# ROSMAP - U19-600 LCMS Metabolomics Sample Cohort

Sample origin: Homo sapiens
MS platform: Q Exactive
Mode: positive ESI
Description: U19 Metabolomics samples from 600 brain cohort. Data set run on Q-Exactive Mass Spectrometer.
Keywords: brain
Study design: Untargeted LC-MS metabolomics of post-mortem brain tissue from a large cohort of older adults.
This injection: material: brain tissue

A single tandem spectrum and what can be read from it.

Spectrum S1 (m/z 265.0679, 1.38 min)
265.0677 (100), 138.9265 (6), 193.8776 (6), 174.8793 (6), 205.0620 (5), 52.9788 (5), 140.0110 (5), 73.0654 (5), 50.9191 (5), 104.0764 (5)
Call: The ion is C11H14NaO6+. This ion alone may not settle the call.
